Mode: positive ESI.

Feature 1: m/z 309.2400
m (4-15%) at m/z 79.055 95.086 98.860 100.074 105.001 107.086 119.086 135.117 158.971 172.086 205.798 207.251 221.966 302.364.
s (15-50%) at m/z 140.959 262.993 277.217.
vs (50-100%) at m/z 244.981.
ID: Fragments with one fitting formula: 107.086 C8H11+, 95.086 C7H11+, 79.055 C6H7+. No formula scored well. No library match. Retention 9.5 min.

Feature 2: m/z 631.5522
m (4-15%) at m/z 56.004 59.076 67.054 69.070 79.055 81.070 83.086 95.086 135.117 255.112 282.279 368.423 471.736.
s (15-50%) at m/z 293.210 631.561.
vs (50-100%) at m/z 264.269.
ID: Fragments with one fitting formula: 135.117 C10H15+, 95.086 C7H11+, 83.086 C6H11+, 81.070 C6H9+, 79.055 C6H7+, 69.070 C5H9+, 67.054 C5H7+. Formula candidates: C38H71N4O3+ (81% of fragment height). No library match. Retention 10.3 min.

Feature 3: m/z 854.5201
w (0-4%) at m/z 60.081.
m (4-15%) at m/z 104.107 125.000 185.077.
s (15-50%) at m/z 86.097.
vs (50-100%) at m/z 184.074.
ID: Fragments with one fitting formula: 104.107 C5H14NO+, 86.097 C5H12N+. No formula scored well. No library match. Retention 6.8 min.

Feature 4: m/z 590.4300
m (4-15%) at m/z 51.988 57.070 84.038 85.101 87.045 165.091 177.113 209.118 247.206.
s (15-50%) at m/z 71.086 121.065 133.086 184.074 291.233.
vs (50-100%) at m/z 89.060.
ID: Fragments with one fitting formula: 133.086 C6H13O3+, 121.065 C8H9O+, 89.060 C4H9O2+, 87.045 C4H7O2+, 85.101 C6H13+, 71.086 C5H11+, 57.070 C4H9+. Often a marker: 133.086 (polyethylene glycol unit), 89.060 (polyethylene glycol unit); isomers are possible. No formula scored well. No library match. Retention 6.9 min.

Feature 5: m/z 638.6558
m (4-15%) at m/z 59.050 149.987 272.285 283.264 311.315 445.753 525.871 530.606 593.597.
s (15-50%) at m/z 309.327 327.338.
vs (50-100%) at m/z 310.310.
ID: Mass differences fit C2H7N to 593.597. Fragments with one fitting formula: 59.050 C3H7O+. No formula scored well. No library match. Retention 10.3 min.

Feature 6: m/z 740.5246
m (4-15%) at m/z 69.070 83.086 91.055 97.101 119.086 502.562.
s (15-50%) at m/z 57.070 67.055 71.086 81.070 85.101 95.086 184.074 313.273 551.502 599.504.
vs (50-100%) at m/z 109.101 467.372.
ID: Mass differences fit C2H8NO4P to 599.504. Tentative composition C41H75NO8P+. Retention 8.8 min.

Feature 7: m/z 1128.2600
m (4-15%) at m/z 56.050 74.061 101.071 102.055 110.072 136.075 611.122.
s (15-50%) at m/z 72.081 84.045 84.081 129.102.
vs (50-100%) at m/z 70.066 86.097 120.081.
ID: Fragments with one fitting formula: 129.102 C6H13N2O+, 120.081 C8H10N+, 110.072 C5H8N3+, 86.097 C5H12N+, 84.081 C5H10N+, 84.045 C4H6NO+, 72.081 C4H10N+, 70.066 C4H8N+. Often a marker: 120.081 (phenylalanine immonium), 86.097 (leucine or isoleucine immonium), 84.081 (lysine or pipecolate immonium); isomers are possible. No formula scored well. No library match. Retention 4.9 min.

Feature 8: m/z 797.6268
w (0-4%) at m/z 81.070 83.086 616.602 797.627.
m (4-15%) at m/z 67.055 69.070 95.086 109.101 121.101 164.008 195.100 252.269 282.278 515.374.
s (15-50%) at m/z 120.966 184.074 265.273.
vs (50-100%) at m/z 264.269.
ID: Tentative composition C48H86NaO7+. This ion alone may not settle the call. Much of the strong signal is not assigned to this ion. Retention 9.2 min.

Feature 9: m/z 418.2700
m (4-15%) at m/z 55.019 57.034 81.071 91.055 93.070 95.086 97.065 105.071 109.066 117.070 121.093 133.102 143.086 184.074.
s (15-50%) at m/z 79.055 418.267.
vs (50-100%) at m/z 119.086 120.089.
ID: Fragments with one fitting formula: 119.086 C9H11+, 117.070 C9H9+, 105.071 C8H9+, 97.065 C6H9O+, 95.086 C7H11+, 93.070 C7H9+, 81.071 C6H9+, 79.055 C6H7+. Formula candidates: C23H36N3O4+ (96% of fragment height). The first would be C23H35N3O4 as [M+H]+. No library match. Retention 5.5 min.

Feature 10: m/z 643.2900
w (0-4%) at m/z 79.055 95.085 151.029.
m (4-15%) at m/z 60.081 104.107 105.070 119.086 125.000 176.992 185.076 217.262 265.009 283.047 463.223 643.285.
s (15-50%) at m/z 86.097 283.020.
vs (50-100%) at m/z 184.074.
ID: Fragments with one fitting formula: 105.070 C8H9+, 86.097 C5H12N+. No formula scored well. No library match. Retention 6.3 min.

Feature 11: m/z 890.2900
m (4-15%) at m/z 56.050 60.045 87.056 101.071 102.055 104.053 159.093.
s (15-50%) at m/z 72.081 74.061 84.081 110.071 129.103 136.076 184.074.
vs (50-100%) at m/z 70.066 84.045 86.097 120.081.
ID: Fragments with one fitting formula: 129.103 C6H13N2O+, 120.081 C8H10N+, 110.071 C5H8N3+, 86.097 C5H12N+, 84.081 C5H10N+, 84.045 C4H6NO+, 72.081 C4H10N+, 70.066 C4H8N+. Often a marker: 120.081 (phenylalanine immonium), 110.071 (histidine immonium), 84.081 (lysine or pipecolate immonium); isomers are possible. No formula scored well. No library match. Retention 5.1 min.

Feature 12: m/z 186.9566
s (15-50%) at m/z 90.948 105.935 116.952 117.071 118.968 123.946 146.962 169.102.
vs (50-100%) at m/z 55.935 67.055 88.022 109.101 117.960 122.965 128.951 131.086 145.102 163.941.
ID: No formula scored well. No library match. Retention 5.4 min.

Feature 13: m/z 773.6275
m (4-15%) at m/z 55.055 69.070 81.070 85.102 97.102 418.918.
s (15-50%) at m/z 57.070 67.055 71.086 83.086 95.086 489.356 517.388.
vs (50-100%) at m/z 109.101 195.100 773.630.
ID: Fragments with one fitting formula: 109.101 C8H13+, 95.086 C7H11+, 85.102 C6H13+, 83.086 C6H11+, 81.070 C6H9+, 71.086 C5H11+, 67.055 C5H7+, 57.070 C4H9+. No formula scored well. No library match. Retention 11.2 min.

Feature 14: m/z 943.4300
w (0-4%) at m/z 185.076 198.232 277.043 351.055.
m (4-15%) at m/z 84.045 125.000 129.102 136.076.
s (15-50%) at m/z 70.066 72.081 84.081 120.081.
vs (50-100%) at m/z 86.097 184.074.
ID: Fragments with one fitting formula: 136.076 C8H10NO+, 129.102 C6H13N2O+, 120.081 C8H10N+, 86.097 C5H12N+, 84.081 C5H10N+, 84.045 C4H6NO+, 72.081 C4H10N+, 70.066 C4H8N+. Often a marker: 120.081 (phenylalanine immonium), 84.081 (lysine or pipecolate immonium), 70.066 (proline immonium); isomers are possible. No formula scored well. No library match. Retention 5.4 min.

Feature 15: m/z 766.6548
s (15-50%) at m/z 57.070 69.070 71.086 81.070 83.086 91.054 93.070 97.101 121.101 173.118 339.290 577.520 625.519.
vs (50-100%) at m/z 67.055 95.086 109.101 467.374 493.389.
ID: Tentative composition C46H88NO7+. Retention 9.4 min.

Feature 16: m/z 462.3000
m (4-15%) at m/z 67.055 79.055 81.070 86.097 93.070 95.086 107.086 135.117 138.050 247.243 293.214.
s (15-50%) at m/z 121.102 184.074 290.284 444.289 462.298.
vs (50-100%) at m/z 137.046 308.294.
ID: Mass differences fit H2O to 444.289. Composition C23H45NO6P+; not identified further. Likely class: Glycerophospholipids. Retention 5.4 min.

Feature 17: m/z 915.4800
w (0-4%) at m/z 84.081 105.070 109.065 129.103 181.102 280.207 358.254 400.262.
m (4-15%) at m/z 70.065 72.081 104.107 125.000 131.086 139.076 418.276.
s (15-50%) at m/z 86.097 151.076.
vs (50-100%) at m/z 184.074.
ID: Fragments with one fitting formula: 139.076 C8H11O2+, 104.107 C5H14NO+, 86.097 C5H12N+, 70.065 C4H8N+. No formula scored well. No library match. Retention 6.2 min.

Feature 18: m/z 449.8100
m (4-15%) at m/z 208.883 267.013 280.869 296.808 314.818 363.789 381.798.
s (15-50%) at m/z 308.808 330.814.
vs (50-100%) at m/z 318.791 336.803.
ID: Likely inorganic or metal-containing ion. Retention 12.1 min.

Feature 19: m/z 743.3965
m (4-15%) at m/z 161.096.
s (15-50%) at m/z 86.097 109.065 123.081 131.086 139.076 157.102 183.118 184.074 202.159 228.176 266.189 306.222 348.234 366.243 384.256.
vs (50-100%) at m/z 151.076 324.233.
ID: Fragments with one fitting formula: 157.102 C12H13+, 131.086 C10H11+, 123.081 C8H11O+, 109.065 C7H9O+, 86.097 C5H12N+. Formula candidates: C36H59N2O14+ (94% of fragment height). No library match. Retention 5.9 min.

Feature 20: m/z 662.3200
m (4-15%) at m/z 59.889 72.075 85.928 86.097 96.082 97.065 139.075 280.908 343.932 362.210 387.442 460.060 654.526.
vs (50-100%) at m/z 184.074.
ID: Fragments with one fitting formula: 97.065 C6H9O+, 96.082 C6H10N+, 86.097 C5H12N+. No formula scored well. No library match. Retention 5.7 min.

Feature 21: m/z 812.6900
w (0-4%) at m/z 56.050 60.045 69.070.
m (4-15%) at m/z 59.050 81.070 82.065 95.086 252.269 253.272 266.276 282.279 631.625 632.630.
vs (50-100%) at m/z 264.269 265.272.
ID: Probably HexCer 42:2;O2, C48H91NO8, as [M+H]+. The selected precursor is its M+2 isotope peak. Retention 9.5 min.

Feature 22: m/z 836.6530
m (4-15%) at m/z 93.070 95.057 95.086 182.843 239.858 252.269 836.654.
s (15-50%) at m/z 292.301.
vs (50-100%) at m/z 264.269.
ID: Fragments with one fitting formula: 95.086 C7H11+, 93.070 C7H9+. No formula scored well. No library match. Retention 9.4 min.

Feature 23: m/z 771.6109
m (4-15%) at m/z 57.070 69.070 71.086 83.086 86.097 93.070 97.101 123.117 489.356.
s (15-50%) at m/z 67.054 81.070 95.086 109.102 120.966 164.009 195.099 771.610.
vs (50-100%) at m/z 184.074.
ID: Fragments with one fitting formula: 109.102 C8H13+, 95.086 C7H11+, 86.097 C5H12N+, 83.086 C6H11+, 81.070 C6H9+, 69.070 C5H9+, 67.054 C5H7+, 57.070 C4H9+. No formula scored well. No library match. Retention 9.0 min.

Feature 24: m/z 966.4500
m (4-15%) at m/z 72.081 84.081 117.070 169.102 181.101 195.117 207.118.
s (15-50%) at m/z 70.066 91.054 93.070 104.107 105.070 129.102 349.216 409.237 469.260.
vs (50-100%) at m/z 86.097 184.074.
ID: Fragments with one fitting formula: 169.102 C13H13+, 129.102 C6H13N2O+, 105.070 C8H9+, 104.107 C5H14NO+, 93.070 C7H9+, 91.054 C7H7+, 86.097 C5H12N+, 70.066 C4H8N+. Often a marker: 104.107 (choline), 91.054 (benzyl or tropylium), 70.066 (proline immonium); isomers are possible. No formula scored well. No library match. Retention 6.1 min.

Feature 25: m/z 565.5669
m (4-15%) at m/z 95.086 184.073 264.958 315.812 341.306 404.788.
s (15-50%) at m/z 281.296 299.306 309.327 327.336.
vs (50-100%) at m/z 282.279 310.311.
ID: [M+H]+ of C36H72N2O2; probably N-[2-(hexadecanoylamino)ethyl]octadecanamide, CCCCCCCCCCCCCCCCCC(=O)NCCNC(=O)CCCCCCCCCCCCCCC or a near isomer. Retention 8.2 min.
Chance of each structure for C36H72N2O2 [M+H]+: N-[2-(hexadecanoylamino)ethyl]octadecanamide, CCCCCCCCCCCCCCCCCC(=O)NCCNC(=O)CCCCCCCCCCCCCCC 0.73; other 0.27

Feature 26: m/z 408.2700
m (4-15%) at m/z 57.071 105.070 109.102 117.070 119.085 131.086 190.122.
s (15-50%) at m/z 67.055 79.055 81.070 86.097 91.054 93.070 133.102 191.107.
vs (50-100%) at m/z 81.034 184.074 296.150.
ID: Fragments with one fitting formula: 133.102 C10H13+, 93.070 C7H9+, 91.054 C7H7+, 86.097 C5H12N+, 81.070 C6H9+, 81.034 C5H5O+, 79.055 C6H7+, 67.055 C5H7+. Often a marker: 91.054 (benzyl or tropylium); isomers are possible. No formula scored well. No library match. Retention 6.3 min.

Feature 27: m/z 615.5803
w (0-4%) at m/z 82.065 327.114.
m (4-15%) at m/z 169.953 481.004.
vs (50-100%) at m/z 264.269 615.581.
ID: [M+Na]+ of C38H76N2O2; probably CCCCCCCCCCCCCCCCCC(=O)NCCNC(=O)CCCCCCCCCCCCCCCCC or a near isomer. This ion alone may not settle the call. Retention 10.2 min.

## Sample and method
Organism or sample type: Mus musculus
Mass spectrometer: Q Exactive
Preparation in this study: Organ samples extracted and analysed by untargeted LC-MS/MS on a Q Exactive, MS1 scan range m/z 100-1500.
Material: heart
Sex: female
Project: ABX 3D Mouse Plates 22-28
Keywords: 3DMouse
MassIVE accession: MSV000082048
